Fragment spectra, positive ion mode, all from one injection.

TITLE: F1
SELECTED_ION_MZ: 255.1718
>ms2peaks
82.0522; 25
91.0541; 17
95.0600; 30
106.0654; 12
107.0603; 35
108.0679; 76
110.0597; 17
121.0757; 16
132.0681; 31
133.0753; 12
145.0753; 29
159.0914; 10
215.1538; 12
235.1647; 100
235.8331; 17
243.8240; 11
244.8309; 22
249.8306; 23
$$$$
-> Losses from the precursor: HF to 235.1647. Low-mass fragments fit 106.0654 C7H8N+, 95.0600 C5H7N2+, 91.0541 C7H7+. Often a marker: 91.0541 (benzyl or tropylium); isomers are possible. Elutes at 8.2 min.

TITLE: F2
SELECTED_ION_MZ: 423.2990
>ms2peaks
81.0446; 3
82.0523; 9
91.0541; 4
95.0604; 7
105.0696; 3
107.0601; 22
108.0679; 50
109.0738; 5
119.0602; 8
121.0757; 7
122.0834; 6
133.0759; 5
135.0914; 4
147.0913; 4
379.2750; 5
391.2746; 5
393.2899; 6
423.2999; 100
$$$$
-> Losses from the precursor: CH2O to 393.2899, CH4O to 391.2746. Low-mass fragments fit 105.0696 C8H9+, 95.0604 C5H7N2+, 91.0541 C7H7+, 81.0446 C4H5N2+. Formula candidates: C27H39N2O2+, score 0.37. Elutes at 8.2 min.

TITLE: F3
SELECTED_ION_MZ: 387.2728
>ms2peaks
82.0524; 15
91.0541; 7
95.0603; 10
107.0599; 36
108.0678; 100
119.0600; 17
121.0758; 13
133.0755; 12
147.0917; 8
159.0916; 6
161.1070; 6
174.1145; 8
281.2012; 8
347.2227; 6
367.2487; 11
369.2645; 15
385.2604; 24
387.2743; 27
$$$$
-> Low-mass fragments fit 119.0600 C7H7N2+, 107.0599 C6H7N2+, 95.0603 C5H7N2+, 91.0541 C7H7+. Formula candidates: C22H35N4O2+, score 0.28. Elutes at 8.3 min.

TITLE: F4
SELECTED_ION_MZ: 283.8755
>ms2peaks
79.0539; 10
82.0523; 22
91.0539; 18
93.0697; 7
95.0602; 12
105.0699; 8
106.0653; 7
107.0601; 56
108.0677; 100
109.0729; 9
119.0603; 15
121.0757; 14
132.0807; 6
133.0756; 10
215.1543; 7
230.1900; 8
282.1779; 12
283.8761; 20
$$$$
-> Low-mass fragments fit 79.0539 C6H7+. Elutes at 8.2 min.

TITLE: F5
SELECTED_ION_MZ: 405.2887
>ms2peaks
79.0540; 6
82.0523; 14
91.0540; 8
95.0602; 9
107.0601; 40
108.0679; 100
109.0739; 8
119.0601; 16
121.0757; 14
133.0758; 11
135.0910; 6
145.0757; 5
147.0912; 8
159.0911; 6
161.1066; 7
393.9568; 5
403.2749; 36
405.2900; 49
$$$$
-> Low-mass fragments fit 107.0601 C6H7N2+, 95.0602 C5H7N2+, 91.0540 C7H7+, 79.0540 C6H7+. Formula candidates: C27H37N2O+, score 0.49. Elutes at 8.3 min.

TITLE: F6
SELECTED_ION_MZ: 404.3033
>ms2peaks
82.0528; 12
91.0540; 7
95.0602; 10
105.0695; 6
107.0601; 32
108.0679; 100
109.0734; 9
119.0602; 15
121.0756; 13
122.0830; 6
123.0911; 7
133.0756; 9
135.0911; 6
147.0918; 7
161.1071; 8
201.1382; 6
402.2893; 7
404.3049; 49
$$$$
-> Low-mass fragments fit 107.0601 C6H7N2+, 105.0695 C8H9+, 95.0602 C5H7N2+, 91.0540 C7H7+. Elutes at 8.2 min.

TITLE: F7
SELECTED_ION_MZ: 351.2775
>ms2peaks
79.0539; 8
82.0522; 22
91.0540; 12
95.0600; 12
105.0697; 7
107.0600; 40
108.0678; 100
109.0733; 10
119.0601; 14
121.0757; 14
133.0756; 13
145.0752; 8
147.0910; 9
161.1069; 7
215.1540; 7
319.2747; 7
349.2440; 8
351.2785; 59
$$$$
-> Low-mass fragments fit 107.0600 C6H7N2+, 105.0697 C8H9+, 95.0600 C5H7N2+, 91.0540 C7H7+, 79.0539 C6H7+. Elutes at 8.3 min.

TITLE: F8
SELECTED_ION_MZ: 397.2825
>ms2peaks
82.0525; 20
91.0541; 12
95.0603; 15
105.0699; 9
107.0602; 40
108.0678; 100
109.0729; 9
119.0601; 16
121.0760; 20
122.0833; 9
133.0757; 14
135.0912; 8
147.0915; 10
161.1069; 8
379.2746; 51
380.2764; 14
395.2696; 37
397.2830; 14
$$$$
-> Low-mass fragments fit 119.0601 C7H7N2+, 105.0699 C8H9+, 95.0603 C5H7N2+, 91.0541 C7H7+. Formula candidates: C25H37N2O2+, score 0.46. Elutes at 8.3 min.

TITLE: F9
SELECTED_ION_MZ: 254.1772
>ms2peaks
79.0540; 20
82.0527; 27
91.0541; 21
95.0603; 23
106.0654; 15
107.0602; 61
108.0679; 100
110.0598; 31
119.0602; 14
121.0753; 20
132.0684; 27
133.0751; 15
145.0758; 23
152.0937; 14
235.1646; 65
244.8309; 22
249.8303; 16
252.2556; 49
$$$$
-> Low-mass fragments fit 106.0654 C7H8N+. Elutes at 8.3 min.

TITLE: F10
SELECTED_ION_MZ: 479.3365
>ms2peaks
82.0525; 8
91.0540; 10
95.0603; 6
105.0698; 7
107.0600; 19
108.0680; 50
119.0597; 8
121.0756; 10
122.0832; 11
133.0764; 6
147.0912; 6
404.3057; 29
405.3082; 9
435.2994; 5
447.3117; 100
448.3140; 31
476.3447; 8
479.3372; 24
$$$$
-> Tentative composition C29H43N4O2+. Elutes at 8.1 min.
Peaks: m/z 91.0540 C7H7+; m/z 95.0603 C5H7N2+; m/z 105.0698 C8H9+; m/z 107.0600 C6H7N2+; m/z 119.0597 C7H7N2+; m/z 404.3057 C27H38N3+ (loss of C2H5NO2); m/z 435.2994 C28H39N2O2+ (loss of CH4N2); m/z 447.3117 C28H39N4O+ (loss of CH4O); m/z 479.3372 C29H43N4O2+ precursor

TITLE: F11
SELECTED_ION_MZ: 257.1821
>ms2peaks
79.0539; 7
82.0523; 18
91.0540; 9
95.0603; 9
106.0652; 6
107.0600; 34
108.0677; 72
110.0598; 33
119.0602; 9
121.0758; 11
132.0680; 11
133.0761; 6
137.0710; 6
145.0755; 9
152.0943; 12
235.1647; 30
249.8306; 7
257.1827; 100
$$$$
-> Not annotated. Elutes at 8.3 min.

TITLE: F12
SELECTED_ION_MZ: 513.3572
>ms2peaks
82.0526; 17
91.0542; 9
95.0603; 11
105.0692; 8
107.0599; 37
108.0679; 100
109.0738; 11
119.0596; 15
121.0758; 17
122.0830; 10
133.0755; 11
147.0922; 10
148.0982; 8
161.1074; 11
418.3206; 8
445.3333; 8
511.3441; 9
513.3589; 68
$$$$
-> Low-mass fragments fit 107.0599 C6H7N2+, 95.0603 C5H7N2+, 91.0542 C7H7+. Elutes at 8.3 min.

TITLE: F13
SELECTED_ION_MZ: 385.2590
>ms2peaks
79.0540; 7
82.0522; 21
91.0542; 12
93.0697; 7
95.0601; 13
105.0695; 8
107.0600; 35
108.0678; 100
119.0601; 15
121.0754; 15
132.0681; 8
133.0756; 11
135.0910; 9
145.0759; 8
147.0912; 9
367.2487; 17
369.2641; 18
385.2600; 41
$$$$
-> Losses from the precursor: H2O to 367.2487. Formula candidates: C22H33N4O2+, score 0.61. The first would be C22H32N4O2 as [M+H]+. Assuming C22H33N4O2+: fragments: 367.2487 C22H31N4O+, 119.0601 C7H7N2+, 107.0600 C6H7N2+, 105.0695 C8H9+, 95.0601 C5H7N2+, 93.0697 C7H9+, 91.0542 C7H7+, 79.0540 C6H7+. Elutes at 8.3 min.

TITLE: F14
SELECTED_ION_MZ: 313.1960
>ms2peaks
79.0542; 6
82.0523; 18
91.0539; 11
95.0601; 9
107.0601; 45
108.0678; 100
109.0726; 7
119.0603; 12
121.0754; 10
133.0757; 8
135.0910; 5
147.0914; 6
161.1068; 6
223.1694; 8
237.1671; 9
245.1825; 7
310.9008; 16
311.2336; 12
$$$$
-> Low-mass fragments fit 107.0601 C6H7N2+, 95.0601 C5H7N2+, 91.0539 C7H7+, 79.0542 C6H7+. Elutes at 8.2 min.

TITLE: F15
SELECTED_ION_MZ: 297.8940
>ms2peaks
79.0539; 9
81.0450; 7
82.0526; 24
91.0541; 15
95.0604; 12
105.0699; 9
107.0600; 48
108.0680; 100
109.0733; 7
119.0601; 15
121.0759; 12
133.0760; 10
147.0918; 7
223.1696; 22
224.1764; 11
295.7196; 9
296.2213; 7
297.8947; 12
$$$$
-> Low-mass fragments fit 95.0604 C5H7N2+, 91.0541 C7H7+, 81.0450 C4H5N2+, 79.0539 C6H7+. Often a marker: 91.0541 (benzyl or tropylium); isomers are possible. Elutes at 8.3 min.

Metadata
Species: Spongionella (sponge)
Study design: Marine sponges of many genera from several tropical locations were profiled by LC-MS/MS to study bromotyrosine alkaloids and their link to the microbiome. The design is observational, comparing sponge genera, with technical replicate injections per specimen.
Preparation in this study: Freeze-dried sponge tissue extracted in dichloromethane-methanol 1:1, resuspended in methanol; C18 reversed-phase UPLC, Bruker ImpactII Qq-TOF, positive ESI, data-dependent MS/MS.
Setting: Solomon Islands
Method: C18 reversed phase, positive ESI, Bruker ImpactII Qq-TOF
Material: frozen sponge tissue
Extract: dichloromethane-methanol (1:1)
Title: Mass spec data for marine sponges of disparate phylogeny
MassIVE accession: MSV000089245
